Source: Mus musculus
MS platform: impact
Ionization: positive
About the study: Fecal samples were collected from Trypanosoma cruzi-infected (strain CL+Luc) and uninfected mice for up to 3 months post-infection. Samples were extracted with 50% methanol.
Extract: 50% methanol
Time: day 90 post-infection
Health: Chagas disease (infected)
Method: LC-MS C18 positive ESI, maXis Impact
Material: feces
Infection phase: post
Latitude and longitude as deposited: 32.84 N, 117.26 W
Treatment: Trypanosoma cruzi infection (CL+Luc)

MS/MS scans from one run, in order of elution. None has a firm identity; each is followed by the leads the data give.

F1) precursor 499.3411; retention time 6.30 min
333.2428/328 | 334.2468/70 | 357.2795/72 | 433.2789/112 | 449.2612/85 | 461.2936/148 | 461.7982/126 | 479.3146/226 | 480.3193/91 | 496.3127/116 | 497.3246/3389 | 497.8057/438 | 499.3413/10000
Ion formula probably C24H52O8P+. This spectrum alone may not be enough to confirm it.

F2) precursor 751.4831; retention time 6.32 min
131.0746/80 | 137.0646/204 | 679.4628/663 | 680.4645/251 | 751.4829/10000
Ion formula probably C36H72NaO14+. This ion alone may not settle the call.

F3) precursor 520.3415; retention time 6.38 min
86.1026/430 | 125.0046/560 | 184.0775/10000 (C12H10NO+) | 185.0808/785 | 413.2386/302 | 431.2493/1074 | 432.2484/312 | 449.2593/2668 | 450.2622/625 | 467.2691/1191 | 468.2716/414 | 483.3061/536 | 483.8107/257 | 517.3539/542 | 517.3803/652 | 518.3215/219 | 518.3877/519
C26H51NO7P+; most likely C26H50NO7P as [M+H]+. No structure assigned. A better scan would help confirm this.

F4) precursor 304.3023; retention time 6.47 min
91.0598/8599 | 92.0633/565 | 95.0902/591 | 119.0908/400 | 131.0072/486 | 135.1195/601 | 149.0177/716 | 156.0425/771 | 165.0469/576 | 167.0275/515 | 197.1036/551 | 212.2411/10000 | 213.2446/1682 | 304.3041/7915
Ion formula probably C21H38N+. A better scan would help confirm this. Much of the strong signal is not assigned to this ion.

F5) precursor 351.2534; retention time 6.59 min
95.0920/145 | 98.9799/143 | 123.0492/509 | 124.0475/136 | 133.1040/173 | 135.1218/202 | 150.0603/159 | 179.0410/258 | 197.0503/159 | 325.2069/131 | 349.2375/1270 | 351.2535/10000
Ion formula probably C19H36NaO4+. This ion alone may not settle the call.

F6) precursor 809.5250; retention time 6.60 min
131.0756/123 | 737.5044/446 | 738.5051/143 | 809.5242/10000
C39H78NaO15+; most likely C39H78O15 as [M+Na]+. No structure assigned. This ion alone may not settle the call.

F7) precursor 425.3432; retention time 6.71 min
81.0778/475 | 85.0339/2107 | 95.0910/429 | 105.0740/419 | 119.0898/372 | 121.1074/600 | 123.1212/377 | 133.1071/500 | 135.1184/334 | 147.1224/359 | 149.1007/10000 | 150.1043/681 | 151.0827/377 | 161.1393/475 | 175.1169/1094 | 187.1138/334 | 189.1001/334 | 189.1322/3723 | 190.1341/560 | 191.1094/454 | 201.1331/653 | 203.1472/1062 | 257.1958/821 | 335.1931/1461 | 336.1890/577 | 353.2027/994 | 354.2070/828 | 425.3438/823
Ion formula probably C29H45O2+. Much of the strong signal is not assigned to this ion.

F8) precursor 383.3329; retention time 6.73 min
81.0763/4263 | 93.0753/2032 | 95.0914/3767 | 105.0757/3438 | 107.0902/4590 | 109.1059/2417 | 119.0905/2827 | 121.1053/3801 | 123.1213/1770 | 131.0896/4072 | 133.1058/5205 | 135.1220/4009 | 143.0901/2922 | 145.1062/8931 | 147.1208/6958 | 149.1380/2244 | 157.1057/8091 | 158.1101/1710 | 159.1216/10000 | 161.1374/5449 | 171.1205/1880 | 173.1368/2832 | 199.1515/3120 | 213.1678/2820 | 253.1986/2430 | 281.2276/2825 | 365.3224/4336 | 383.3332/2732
Composition C27H43O+; not identified further. Much of the strong signal is not assigned to this ion.

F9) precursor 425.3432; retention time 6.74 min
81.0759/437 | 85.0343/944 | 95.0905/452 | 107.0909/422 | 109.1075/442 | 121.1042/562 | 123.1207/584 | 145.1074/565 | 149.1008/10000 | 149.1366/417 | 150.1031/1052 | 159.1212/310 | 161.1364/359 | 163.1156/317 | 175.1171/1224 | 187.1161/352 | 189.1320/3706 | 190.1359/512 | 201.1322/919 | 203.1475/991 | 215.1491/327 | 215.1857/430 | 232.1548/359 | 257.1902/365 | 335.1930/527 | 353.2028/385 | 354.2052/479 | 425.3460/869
Ion formula probably C29H45O2+. Much of the strong signal is not assigned to this ion.

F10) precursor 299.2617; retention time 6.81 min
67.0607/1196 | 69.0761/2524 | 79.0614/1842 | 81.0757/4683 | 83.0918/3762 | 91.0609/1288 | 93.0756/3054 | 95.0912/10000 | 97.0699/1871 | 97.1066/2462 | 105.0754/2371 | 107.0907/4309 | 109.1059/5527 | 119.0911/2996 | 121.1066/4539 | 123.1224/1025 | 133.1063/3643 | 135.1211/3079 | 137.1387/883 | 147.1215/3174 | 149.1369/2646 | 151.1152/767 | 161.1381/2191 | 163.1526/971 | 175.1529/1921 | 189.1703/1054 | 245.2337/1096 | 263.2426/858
Ion formula probably C18H35O3+. A better scan would help confirm this. Much of the strong signal is not assigned to this ion.

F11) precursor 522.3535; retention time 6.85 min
86.1024/321 | 104.1115/2274 | 105.1168/220 | 125.0055/1011 | 131.0768/610 | 184.0777/10000 (C12H10NO+) | 185.0804/679 | 258.1114/281 | 339.2938/324 | 504.3525/411 (C26H51NO6P+ loss of H2O) | 519.3087/840 | 519.7989/339 | 520.3101/406 | 522.3560/2124 (precursor)
Composition C26H53NO7P+; not identified further. Likely class: Glycerophospholipids. A better scan would help confirm this.

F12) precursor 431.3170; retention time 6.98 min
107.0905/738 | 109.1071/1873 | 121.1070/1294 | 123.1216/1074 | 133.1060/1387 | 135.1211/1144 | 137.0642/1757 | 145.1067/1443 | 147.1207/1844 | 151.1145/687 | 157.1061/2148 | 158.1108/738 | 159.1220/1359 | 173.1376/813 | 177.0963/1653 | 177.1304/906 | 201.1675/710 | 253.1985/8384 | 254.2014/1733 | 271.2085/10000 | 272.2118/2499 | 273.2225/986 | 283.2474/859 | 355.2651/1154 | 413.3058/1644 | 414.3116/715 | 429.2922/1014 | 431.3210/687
Composition C27H43O4+; not identified further. A better scan would help confirm this.

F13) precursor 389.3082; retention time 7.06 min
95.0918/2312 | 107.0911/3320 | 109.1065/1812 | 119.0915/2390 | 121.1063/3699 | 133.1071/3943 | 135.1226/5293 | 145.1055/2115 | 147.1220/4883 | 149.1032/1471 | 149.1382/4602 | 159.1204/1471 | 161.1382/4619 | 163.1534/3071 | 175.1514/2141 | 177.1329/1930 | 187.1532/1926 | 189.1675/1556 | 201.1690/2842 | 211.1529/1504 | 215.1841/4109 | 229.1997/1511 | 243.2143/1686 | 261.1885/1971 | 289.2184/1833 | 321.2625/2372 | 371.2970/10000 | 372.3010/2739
Composition C25H41O3+; not identified further. A better scan would help confirm this. Much of the strong signal is not assigned to this ion.

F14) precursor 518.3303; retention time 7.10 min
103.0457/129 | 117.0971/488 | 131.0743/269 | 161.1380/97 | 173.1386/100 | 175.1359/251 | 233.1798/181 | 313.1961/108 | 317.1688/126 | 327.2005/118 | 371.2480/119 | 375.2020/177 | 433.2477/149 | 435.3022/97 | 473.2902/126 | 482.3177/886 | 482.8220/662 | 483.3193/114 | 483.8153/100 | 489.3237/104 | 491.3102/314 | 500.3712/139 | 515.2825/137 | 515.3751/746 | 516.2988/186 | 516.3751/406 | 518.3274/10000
Ion formula probably C26H49NO7P+. A better scan would help confirm this.

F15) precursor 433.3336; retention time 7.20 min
107.0909/592 | 109.1074/1426 | 121.1056/971 | 123.0482/558 | 123.1210/517 | 133.1046/871 | 135.1214/1194 | 145.1060/718 | 147.1225/1693 | 149.1012/662 | 149.1358/502 | 150.1036/618 | 159.1220/1061 | 161.1370/1317 | 163.1531/476 | 173.1358/618 | 189.1684/651 | 253.1982/897 | 255.2145/10000 (C19H27+) | 256.2189/2200 | 271.2071/871 (C19H27O+) | 273.2243/8042 (C19H29O+) | 274.2261/1526 | 357.2789/573 (C24H37O2+ loss of C3H8O2) | 384.2897/510 | 413.3797/625 | 415.3232/1370 (C27H43O3+ loss of H2O) | 416.3260/711
Ion formula probably C27H45O4+. A better scan would help confirm this.
Possible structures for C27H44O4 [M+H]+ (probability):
- CC1COC(C2(O)OC3CC4C5CCC6CC(O)CCC6(C)C5CCC4(C)C3C2C)C1 17%
- CC1COC2(OC3CC4C5CCC6CC(O)CCC6(C)C5CCC4(C)C3C2C)C(O)C1 4%
- Barbourgenin, CC1C2C(CC3C4CCC5CC(O)CCC5(C)C4CCC32C)OC12CCC(CO)CO2 4%
- not listed 75%
